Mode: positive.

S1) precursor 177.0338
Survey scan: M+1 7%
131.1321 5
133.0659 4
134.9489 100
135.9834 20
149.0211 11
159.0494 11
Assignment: Likely inorganic or metal-containing ion. This scan alone may not settle the call. tR 9.1 min. Collision energy 35.

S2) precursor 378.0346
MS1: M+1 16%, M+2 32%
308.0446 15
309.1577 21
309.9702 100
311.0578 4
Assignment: Likely inorganic or metal-containing ion. This scan alone may not settle the call. tR 9.0 min. Collision energy 35.

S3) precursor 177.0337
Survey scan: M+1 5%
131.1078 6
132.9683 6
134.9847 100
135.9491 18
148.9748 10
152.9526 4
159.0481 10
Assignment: Likely inorganic or metal-containing ion. tR 9.0 min. Collision energy 35.

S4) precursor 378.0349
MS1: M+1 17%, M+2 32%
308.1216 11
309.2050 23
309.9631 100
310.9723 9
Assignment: Likely inorganic or metal-containing ion. tR 8.9 min. Collision energy 35.

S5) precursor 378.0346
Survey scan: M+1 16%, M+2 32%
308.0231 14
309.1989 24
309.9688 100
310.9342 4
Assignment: Likely inorganic or metal-containing ion. This scan alone may not settle the call. tR 9.1 min. Collision energy 35.

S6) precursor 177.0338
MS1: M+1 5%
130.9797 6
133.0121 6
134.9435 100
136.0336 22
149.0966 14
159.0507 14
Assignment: Likely inorganic or metal-containing ion. This scan alone may not settle the call. tR 9.1 min. Collision energy 35.

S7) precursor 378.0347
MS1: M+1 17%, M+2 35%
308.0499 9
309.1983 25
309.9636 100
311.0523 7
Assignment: Likely inorganic or metal-containing ion. This scan alone may not settle the call. tR 9.0 min. Collision energy 35.

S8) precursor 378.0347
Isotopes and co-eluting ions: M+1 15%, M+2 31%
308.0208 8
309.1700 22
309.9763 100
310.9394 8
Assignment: Likely inorganic or metal-containing ion. tR 9.0 min. Collision energy 35.

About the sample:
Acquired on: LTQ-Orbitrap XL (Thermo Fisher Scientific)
Run details: blank or medium control
Title: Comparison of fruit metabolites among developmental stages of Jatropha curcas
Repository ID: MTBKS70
